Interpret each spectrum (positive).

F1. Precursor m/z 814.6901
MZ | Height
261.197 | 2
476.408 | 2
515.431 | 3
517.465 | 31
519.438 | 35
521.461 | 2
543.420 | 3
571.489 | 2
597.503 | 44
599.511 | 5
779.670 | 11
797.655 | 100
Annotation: Composition C51H92NO6+; not identified further. This scan alone may not settle the call. Retention time: 1540 s.

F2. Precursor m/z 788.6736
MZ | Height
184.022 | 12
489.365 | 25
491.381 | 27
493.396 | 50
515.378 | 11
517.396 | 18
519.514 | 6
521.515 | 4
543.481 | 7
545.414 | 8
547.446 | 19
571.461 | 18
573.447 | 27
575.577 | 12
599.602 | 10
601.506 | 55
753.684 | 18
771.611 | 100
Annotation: Composition C49H90NO6+; not identified further. This scan alone may not settle the call. Some main peaks are unassigned, so the spectrum may be mixed. Retention time: 1543 s.

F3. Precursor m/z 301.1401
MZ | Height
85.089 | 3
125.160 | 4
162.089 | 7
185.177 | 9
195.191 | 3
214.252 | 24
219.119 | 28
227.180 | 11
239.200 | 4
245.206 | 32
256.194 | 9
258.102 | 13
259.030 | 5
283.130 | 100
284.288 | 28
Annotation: Ion formula probably C16H22NaO4+. This scan alone may not settle the call. Some main peaks are unassigned, so the spectrum may be mixed. Retention time: 1545 s.

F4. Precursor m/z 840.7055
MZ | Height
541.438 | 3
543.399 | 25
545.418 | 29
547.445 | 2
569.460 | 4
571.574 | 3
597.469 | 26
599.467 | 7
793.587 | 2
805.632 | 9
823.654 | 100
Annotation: Ion formula probably C53H94NO6+. Some main peaks are unassigned, so the spectrum may be mixed. Retention time: 1546 s.

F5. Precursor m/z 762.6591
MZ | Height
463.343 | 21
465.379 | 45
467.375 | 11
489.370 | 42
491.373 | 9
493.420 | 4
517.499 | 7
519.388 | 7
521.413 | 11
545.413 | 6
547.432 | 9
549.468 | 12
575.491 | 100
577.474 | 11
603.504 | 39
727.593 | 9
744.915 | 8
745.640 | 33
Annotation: Ion formula probably C47H88NO6+. Estimated probability 0.59. Retention time: 1547 s.
Assigned peaks: 463.343 = C28H47O5+ | 465.379 = C28H51NO4+• | 517.499 = C35H65O2+ | 575.491 = C36H65NO4+•

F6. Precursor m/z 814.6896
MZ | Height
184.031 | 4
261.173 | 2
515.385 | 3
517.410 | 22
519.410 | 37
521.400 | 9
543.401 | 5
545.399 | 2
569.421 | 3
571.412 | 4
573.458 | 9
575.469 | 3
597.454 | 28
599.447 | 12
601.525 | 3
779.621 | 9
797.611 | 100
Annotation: Ion formula probably C51H92NO6+. Some main peaks are unassigned, so the spectrum may be mixed. Retention time: 1548 s.

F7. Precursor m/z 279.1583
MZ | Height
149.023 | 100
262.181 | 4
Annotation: Likely formula C16H22O4 ([M+H]+, ion C16H23O4+). Class: Benzene and substituted derivatives. Estimated probability 0.86. Retention time: 1549 s.
Assigned peaks: 149.023 = C8H5O3+
Structure candidates for C16H22O4 [M+H]+, most likely first: Diisobutyl phthalate, CC(C)COC(=O)c1ccccc1C(=O)OCC(C)C, p=0.29 | Dibutyl phthalate, CCCCOC(=O)c1ccccc1C(=O)OCCCC, p=0.07 | Octyl hydrogen phthalate, CCCCCCCCOC(=O)c1ccccc1C(=O)O, p=0.06 | MEHP, CCCCC(CC)COC(=O)c1ccccc1C(=O)O, p=0.05 | not listed, p=0.53

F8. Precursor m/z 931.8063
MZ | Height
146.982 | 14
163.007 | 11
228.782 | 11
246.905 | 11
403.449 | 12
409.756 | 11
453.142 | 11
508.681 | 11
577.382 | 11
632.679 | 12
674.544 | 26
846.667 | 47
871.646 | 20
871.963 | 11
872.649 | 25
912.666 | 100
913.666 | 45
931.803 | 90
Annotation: Ion formula probably C57H107N2O7+. Another ion of the same compound would help confirm this. Retention time: 1551 s.

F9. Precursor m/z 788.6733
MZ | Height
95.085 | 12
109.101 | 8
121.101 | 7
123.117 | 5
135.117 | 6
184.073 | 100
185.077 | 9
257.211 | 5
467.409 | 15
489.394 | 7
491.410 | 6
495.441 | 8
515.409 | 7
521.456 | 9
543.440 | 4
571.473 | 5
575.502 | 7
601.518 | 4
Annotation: By mass alone: 135.117 C10H15+, 123.117 C9H15+, 121.101 C9H13+, 109.101 C8H13+, 95.085 C7H11+. Formula: undetermined. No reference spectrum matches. Retention time: 1552 s.

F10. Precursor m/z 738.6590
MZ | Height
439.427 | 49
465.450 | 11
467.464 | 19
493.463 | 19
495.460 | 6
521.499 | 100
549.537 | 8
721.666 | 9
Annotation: Ion formula probably C45H88NO6+. This scan alone may not settle the call. Retention time: 1556 s.

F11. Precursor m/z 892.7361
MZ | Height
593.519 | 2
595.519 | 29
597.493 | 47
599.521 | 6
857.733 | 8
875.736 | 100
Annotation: Ion formula probably C57H98NO6+. Estimated probability 0.82. Retention time: 1558 s.
Assigned peaks: 875.736 = C57H97NO5+•

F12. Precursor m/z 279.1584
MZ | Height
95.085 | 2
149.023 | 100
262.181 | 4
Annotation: [M+H]+ of C16H22O4; a weak lead is Dibutyl phthalate, CCCCOC(=O)c1ccccc1C(=O)OCCCC or something close to it. Class: Benzene and substituted derivatives. Estimated probability 0.52. Retention time: 1558 s.
Assigned peaks: 149.023 = C8H5O3+
Structure candidates for C16H22O4 [M+H]+, most likely first: Dibutyl phthalate, CCCCOC(=O)c1ccccc1C(=O)OCCCC, p=0.52 | Diisobutyl phthalate, CC(C)COC(=O)c1ccccc1C(=O)OCC(C)C, p=0.07 | MEHP, CCCCC(CC)COC(=O)c1ccccc1C(=O)O, p=0.05 | not listed, p=0.36

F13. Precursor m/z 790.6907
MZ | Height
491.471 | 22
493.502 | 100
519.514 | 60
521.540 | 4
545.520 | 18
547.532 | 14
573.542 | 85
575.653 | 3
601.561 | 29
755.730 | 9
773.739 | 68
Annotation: Composition C49H92NO6+; not identified further. Class: Glycerolipids. This scan alone may not settle the call. Estimated probability 0.98. Retention time: 1564 s.
Assigned peaks: 519.514 = C35H67O2+ | 573.542 = C35H73O5+

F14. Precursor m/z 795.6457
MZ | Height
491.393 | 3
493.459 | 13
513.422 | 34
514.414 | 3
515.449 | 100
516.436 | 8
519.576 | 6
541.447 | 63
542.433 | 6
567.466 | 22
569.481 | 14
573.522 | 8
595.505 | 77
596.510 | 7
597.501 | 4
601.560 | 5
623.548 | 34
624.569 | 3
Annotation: Composition C49H88NaO6+; not identified further. This scan alone may not settle the call. Retention time: 1565 s.

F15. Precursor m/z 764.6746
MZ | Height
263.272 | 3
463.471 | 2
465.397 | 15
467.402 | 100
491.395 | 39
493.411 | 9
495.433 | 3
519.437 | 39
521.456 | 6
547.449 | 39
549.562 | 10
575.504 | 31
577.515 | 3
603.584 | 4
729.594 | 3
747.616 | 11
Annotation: Composition C47H90NO6+; not identified further. Some main peaks are unassigned, so the spectrum may be mixed. Retention time: 1566 s.

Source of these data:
Species: Homo sapiens
MS platform: LTQ Velos ETD
Preparation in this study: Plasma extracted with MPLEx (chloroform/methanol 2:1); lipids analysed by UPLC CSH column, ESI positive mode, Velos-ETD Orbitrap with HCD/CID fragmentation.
Method: LC-MS/MS lipidomics, positive mode
Clinical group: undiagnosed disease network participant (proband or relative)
Material: blood plasma
Study: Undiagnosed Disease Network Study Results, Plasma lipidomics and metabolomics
